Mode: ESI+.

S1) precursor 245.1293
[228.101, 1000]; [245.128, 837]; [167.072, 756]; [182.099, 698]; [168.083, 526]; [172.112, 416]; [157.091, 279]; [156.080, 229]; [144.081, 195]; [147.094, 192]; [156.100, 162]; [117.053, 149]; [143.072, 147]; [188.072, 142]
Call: By mass alone: 172.112 C12H14N+, 156.080 C11H10N+, 144.081 C10H10N+. It comes off at 168 s.

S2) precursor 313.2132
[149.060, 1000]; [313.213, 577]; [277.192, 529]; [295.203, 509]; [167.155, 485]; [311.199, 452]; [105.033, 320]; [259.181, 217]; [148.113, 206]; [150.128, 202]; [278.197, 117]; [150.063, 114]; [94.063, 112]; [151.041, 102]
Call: Neutral losses: H2O to 295.203, 2 H2O to 277.192, 3 H2O to 259.181, C6H10O4 to 167.155. Fragments: 295.203 C16H27N2O3+, 277.192 C16H25N2O2+, 149.060 C9H9O2+. Best ion formula, uncertain: C16H29N2O4+. (p = 0.83). It comes off at 171 s.

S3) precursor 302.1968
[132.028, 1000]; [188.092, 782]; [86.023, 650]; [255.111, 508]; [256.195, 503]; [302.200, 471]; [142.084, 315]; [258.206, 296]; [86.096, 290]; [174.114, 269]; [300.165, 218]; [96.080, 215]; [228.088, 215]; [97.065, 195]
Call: Neutral losses: CO2 to 258.206. Best ion formula, uncertain: C15H28NO5+. It comes off at 176 s.

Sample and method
Source: Homo sapiens
Acquired on: maXis
Cesarean delivery: No
Material: stool
Clinical group: rotavirus vaccine responder
Treatment: antibiotic use: <1 week
Extract: 90% ethanol
Study: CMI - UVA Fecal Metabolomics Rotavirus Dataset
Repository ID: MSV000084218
